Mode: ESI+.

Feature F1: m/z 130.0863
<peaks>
- 55.0547|105 C4H7+
- 60.0449|108 C2H6NO+
- 67.0546|138 C5H7+
- 74.0967|245 C4H12N+
- 83.0493|234 C5H7O+
- 84.0445|326 C4H6NO+
- 84.0810|705 C5H10N+
- 86.0602|203 C4H8NO+
- 86.0965|106 C5H12N+
- 87.0041|102
- 88.0758|197 C4H10NO+
- 88.9527|701
- 91.8911|116
- 95.0492|107 C6H7O+
- 102.0914|208 C5H12NO+
- 106.9631|104
- 112.0757|527 C6H10NO+
- 130.0864|999 C6H12NO2+ precursor
</peaks>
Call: Likely formula C6H11NO2 ([M+H]+, ion C6H12NO2+). (p = 0.80). Eluted at 3.1 min.

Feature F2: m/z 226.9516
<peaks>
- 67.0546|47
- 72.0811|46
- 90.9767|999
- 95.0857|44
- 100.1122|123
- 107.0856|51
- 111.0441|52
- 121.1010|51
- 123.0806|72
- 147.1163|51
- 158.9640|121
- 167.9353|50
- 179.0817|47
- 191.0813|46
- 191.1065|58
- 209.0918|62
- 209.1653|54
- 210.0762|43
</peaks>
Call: Reads as salt cluster ion (C3H3O6Na4+). (p = 0.97). Eluted at 3.1 min.

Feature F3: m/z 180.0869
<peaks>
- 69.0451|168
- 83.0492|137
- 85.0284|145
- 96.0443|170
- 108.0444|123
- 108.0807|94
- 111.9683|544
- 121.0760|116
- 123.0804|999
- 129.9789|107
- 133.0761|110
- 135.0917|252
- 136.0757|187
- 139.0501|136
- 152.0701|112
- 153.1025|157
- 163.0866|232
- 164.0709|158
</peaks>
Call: Tentative composition C6H14NO5+. Some main peaks are unassigned, so the spectrum may be mixed. Eluted at 3.1 min.

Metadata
Species: Homo sapiens
MS platform: Q Exactive
Sample: material: human milk
Repository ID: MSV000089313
